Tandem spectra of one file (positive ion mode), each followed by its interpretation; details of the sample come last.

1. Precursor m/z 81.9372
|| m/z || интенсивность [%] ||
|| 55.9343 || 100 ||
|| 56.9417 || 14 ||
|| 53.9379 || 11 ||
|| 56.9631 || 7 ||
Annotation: Reads as inorganic or metal-containing ion. It comes off at 6 s.

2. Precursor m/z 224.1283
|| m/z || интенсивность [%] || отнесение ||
|| 77.0388 || 100 || C6H5+ ||
|| 51.0232 || 72 || C4H3+ ||
|| 91.0535 || 59 || C7H7+ ||
|| 65.0387 || 17 || C5H5+ ||
|| 51.9390 || 17 ||  ||
|| 63.9722 || 15 ||  ||
|| 142.9351 || 12 ||  ||
|| 55.9361 || 10 ||  ||
|| 63.9394 || 8 ||  ||
|| 120.9510 || 6 ||  ||
|| 78.0398 || 6 ||  ||
|| 139.0518 || 5 ||  ||
|| 58.0651 || 4 ||  ||
Annotation: Ion formula probably C12H18NO3+. This scan alone may not settle the call. It comes off at 7 s.

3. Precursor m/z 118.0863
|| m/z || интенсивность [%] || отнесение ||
|| 58.0643 || 100 || C3H8N+ (C2H4O2 lost) ||
|| 56.0505 || 33 || C3H6N+ (C2H6O2 lost) ||
|| 58.3471 || 23 ||  ||
|| 58.3567 || 5 ||  ||
Annotation: The ion is C5H12NO2+. This scan alone may not settle the call. It comes off at 16 s.

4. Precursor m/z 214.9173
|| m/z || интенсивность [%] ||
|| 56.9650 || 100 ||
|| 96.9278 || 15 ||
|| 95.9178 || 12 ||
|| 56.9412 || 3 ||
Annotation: Reads as inorganic or metal-containing ion. It comes off at 18 s.

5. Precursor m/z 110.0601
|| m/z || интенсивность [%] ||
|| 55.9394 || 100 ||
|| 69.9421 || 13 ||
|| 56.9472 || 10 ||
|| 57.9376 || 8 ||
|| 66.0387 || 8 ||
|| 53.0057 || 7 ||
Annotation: The ion is C6H8NO+. This scan alone may not settle the call. Some main peaks are unassigned, so the spectrum may be mixed. It comes off at 25 s.

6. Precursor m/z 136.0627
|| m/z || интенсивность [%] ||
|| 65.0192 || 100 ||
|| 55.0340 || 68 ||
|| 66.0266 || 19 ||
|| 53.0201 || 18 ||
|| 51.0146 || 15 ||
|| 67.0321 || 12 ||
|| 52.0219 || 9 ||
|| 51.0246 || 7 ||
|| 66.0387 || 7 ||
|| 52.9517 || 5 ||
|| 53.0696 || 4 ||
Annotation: Ion formula probably C5H6N5+. This scan alone may not settle the call. Some main peaks are unassigned, so the spectrum may be mixed. It comes off at 28 s.

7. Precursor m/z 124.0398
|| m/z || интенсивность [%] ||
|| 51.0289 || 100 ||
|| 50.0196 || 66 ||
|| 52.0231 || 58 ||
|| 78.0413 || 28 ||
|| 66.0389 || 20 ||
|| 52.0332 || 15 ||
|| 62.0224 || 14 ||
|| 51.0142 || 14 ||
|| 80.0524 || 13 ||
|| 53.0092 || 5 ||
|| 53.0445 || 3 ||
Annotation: The ion is C6H6NO2+. Some main peaks are unassigned, so the spectrum may be mixed. It comes off at 28 s.

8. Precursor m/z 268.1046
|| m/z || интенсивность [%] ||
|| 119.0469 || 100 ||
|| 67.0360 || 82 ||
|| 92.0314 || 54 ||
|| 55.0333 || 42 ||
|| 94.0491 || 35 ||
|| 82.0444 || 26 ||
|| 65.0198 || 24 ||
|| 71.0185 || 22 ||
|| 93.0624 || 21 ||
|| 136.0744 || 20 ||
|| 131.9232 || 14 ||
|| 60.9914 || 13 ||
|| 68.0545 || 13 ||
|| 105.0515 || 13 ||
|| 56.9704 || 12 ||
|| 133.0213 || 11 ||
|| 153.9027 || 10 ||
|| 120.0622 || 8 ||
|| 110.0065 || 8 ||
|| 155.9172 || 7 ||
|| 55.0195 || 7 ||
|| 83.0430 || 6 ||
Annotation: The ion is C10H14N5O4+. This scan alone may not settle the call. Some main peaks are unassigned, so the spectrum may be mixed. It comes off at 29 s.

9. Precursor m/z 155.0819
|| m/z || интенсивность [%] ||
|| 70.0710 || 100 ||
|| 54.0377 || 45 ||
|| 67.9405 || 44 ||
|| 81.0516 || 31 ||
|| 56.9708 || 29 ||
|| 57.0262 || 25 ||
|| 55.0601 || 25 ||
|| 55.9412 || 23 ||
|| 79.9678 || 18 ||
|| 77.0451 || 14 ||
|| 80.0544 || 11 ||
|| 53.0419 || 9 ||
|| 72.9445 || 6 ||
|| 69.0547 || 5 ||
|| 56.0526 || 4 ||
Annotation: Ion formula probably C7H11N2O2+. This scan alone may not settle the call. Some main peaks are unassigned, so the spectrum may be mixed. It comes off at 30 s.

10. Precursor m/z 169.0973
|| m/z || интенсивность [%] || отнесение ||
|| 70.0660 || 100 || C4H8N+ (C4H5NO2 lost) ||
|| 78.0312 || 45 ||  ||
|| 53.0387 || 20 || C4H5+ ||
|| 68.0508 || 15 || C4H6N+ ||
|| 56.9416 || 14 ||  ||
|| 65.0385 || 12 || C5H5+ ||
|| 55.9338 || 9 ||  ||
Annotation: Ion formula probably C8H13N2O2+. It comes off at 37 s.

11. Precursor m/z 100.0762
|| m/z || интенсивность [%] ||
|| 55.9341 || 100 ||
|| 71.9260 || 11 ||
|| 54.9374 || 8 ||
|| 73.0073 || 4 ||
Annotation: The ion is C5H10NO+. Some main peaks are unassigned, so the spectrum may be mixed. It comes off at 38 s.

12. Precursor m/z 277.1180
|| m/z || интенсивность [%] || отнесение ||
|| 77.0387 || 100 || C6H5+ ||
|| 107.0490 || 65 || C7H7O+ ||
|| 91.0532 || 23 || C7H7+ ||
|| 78.0406 || 20 ||  ||
|| 68.0488 || 16 || C4H6N+ ||
|| 86.0607 || 15 || C4H8NO+ ||
|| 58.0644 || 14 || C3H8N+ ||
|| 66.0424 || 11 ||  ||
|| 65.0370 || 11 || C5H5+ ||
|| 70.0653 || 8 || C4H8N+ ||
|| 53.0376 || 7 || C4H5+ ||
|| 51.0220 || 7 || C4H3+ ||
|| 117.0557 || 6 || C5H9O3+ ||
|| 55.0176 || 6 || C3H3O+ ||
|| 134.0178 || 6 ||  ||
|| 79.0158 || 6 ||  ||
|| 84.0410 || 6 ||  ||
|| 81.0695 || 6 || C6H9+ ||
|| 66.0520 || 5 ||  ||
|| 56.0217 || 4 ||  ||
|| 102.0338 || 4 || C7H4N+ ||
|| 135.0914 || 4 || C8H11N2+ ||
Annotation: [M+H]+ of C14H16N2O4; a weak lead is cyclo(3-Hydroxy-Pro-Tyr), O=C1NC(Cc2ccc(O)cc2)C(=O)N2CC(O)CC12 or something close to it. It comes off at 44 s.
Candidates for C14H16N2O4 [M+H]+, with the chance of each: cyclo(3-Hydroxy-Pro-Tyr), O=C1NC(Cc2ccc(O)cc2)C(=O)N2CC(O)CC12 0.60; other 0.40

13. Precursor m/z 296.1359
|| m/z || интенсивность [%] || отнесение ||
|| 120.0423 || 100 ||  ||
|| 121.0516 || 79 ||  ||
|| 122.0570 || 65 ||  ||
|| 149.0676 || 39 ||  ||
|| 71.0602 || 36 || C3H7N2+ ||
|| 96.0553 || 33 || C4H6N3+ ||
|| 164.0913 || 31 ||  ||
|| 57.0455 || 27 || C2H5N2+ ||
|| 119.0342 || 26 ||  ||
|| 123.0639 || 25 || C4H11O4+ ||
|| 93.0312 || 22 ||  ||
|| 108.0406 || 21 ||  ||
|| 65.0377 || 21 || C5H5+ ||
|| 77.0380 || 20 || C6H5+ ||
|| 55.0189 || 20 || C3H3O+ ||
|| 106.0411 || 18 ||  ||
|| 71.0136 || 17 || C3H3O2+ ||
|| 135.0685 || 17 ||  ||
|| 81.0407 || 17 ||  ||
|| 94.0384 || 17 || C4H4N3+ ||
|| 85.0300 || 16 ||  ||
|| 80.0354 || 16 || CH6NO3+ ||
Annotation: Tentatively N6,N6-Dimethyladenosine, CN(C)c1ncnc2c1ncn2C1OC(CO)C(O)C1O (C12H17N5O4, [M+H]+). Class: Purine nucleosides. It comes off at 46 s.
Candidates for C12H17N5O4 [M+H]+, with the chance of each: N6,N6-Dimethyladenosine, CN(C)c1ncnc2c1ncn2C1OC(CO)C(O)C1O 0.56; CN(C)c1ncnc2ncn(C3OC(CO)C(O)C3O)c12 0.03; N(6),2'-O-dimethyladenosine, CNc1ncnc2c1ncn2C1OC(CO)C(O)C1OC 0.03; other 0.38

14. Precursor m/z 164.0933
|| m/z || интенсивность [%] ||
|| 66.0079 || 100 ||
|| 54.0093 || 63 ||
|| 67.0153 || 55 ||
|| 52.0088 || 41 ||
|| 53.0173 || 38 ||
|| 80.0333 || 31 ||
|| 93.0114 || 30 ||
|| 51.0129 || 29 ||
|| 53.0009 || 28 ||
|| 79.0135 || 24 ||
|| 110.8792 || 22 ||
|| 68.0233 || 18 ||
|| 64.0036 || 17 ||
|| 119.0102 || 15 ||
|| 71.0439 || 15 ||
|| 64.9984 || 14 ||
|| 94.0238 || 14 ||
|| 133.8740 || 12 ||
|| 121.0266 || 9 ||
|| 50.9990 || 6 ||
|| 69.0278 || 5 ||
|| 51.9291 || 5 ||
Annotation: Ion C7H10N5+, likely [M+H]+ of C7H9N5; structure open. Some main peaks are unassigned, so the spectrum may be mixed. It comes off at 48 s.

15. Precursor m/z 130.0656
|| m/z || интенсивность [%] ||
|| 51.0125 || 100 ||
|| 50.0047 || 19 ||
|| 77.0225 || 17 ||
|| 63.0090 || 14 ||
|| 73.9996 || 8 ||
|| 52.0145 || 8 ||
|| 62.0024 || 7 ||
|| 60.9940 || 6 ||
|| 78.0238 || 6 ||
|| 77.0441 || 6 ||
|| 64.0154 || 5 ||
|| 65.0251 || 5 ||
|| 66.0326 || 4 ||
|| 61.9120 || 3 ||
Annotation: Ion formula probably C9H8N+. Some main peaks are unassigned, so the spectrum may be mixed. It comes off at 48 s.

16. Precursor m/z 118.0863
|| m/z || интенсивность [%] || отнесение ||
|| 51.0223 || 100 || C4H3+ (CH9NO2 lost) ||
|| 50.0151 || 42 ||  ||
|| 52.0185 || 35 || C3H2N+ (C2H10O2 lost) ||
|| 53.0112 || 32 ||  ||
|| 63.0207 || 21 ||  ||
|| 53.0017 || 21 || C3HO+ (C2H11NO lost) ||
|| 55.9338 || 19 ||  ||
|| 111.0214 || 15 ||  ||
|| 59.0669 || 15 ||  ||
|| 58.0652 || 10 || C3H8N+ (C2H4O2 lost) ||
|| 62.0129 || 9 ||  ||
|| 74.0117 || 9 ||  ||
|| 61.0060 || 7 ||  ||
|| 75.0213 || 7 ||  ||
|| 53.0266 || 5 ||  ||
Annotation: The ion is C5H12NO2+. This scan alone may not settle the call. It comes off at 50 s.

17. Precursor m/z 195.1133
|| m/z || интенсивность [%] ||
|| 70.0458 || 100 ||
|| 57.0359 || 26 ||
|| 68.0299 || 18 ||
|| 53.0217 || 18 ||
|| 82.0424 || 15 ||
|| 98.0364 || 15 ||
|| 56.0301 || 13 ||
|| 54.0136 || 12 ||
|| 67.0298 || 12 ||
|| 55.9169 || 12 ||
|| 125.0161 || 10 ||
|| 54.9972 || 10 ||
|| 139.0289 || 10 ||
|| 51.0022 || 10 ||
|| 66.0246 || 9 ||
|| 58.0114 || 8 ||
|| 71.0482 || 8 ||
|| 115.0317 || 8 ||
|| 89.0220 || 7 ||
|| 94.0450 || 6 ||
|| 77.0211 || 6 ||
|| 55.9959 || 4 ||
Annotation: Ion formula probably C10H15N2O2+. This scan alone may not settle the call. Some main peaks are unassigned, so the spectrum may be mixed. It comes off at 50 s.

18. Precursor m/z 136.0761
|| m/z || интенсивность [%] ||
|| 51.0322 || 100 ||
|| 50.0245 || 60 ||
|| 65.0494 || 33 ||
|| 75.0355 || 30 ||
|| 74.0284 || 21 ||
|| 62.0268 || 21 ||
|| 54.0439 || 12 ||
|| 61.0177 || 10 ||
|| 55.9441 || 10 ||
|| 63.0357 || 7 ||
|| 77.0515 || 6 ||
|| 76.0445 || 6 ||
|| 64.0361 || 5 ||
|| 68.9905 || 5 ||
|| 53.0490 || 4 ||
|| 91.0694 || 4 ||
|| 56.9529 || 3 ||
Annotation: The ion is C8H10NO+. This scan alone may not settle the call. Some main peaks are unassigned, so the spectrum may be mixed. It comes off at 52 s.

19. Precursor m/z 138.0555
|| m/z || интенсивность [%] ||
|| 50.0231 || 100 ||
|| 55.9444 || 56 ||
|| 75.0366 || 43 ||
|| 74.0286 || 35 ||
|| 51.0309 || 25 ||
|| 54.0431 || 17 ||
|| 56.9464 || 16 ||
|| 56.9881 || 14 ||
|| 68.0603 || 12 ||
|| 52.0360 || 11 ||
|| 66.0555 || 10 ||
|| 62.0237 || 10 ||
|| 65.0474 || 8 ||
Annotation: The ion is C7H8NO2+. Some main peaks are unassigned, so the spectrum may be mixed. It comes off at 54 s.

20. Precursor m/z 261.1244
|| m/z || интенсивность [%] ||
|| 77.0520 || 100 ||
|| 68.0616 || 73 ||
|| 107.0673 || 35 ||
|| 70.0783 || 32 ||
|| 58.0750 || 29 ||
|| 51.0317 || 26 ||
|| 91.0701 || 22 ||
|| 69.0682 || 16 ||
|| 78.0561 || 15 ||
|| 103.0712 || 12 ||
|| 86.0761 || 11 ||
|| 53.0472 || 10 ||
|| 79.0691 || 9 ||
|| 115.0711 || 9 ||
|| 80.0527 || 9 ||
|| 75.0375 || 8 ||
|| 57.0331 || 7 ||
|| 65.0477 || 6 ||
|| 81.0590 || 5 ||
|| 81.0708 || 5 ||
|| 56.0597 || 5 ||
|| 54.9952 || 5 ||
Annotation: Ion formula probably C14H17N2O3+. This scan alone may not settle the call. Some main peaks are unassigned, so the spectrum may be mixed. It comes off at 54 s.

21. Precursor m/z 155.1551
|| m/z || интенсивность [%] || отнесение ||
|| 51.0240 || 100 || C4H3+ ||
|| 55.0545 || 80 || C4H7+ ||
|| 77.0392 || 69 || C6H5+ (C3H14N2 lost) ||
|| 75.0262 || 42 ||  ||
|| 115.0555 || 35 ||  ||
|| 65.0397 || 31 || C5H5+ (C4H14N2 lost) ||
|| 53.0403 || 30 ||  ||
|| 74.0151 || 20 ||  ||
|| 102.0336 || 17 ||  ||
|| 128.0609 || 14 ||  ||
|| 102.0491 || 13 ||  ||
Annotation: Ion formula probably C9H19N2+. This scan alone may not settle the call. It comes off at 55 s.

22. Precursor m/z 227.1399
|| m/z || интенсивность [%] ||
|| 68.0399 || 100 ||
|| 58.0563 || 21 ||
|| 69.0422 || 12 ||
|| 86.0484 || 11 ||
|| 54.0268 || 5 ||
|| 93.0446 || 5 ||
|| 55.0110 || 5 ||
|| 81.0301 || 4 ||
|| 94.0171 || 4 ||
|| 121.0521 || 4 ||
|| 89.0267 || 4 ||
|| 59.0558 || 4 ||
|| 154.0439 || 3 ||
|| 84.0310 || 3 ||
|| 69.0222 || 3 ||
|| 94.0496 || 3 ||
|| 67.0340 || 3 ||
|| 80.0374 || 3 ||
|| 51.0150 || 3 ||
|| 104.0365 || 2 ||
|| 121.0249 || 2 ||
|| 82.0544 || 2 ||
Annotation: Ion formula probably C11H19N2O3+. Some main peaks are unassigned, so the spectrum may be mixed. It comes off at 58 s.

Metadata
Sample origin: Antarctic bacteria
Mass spectrometer: Agilent QTOF
Study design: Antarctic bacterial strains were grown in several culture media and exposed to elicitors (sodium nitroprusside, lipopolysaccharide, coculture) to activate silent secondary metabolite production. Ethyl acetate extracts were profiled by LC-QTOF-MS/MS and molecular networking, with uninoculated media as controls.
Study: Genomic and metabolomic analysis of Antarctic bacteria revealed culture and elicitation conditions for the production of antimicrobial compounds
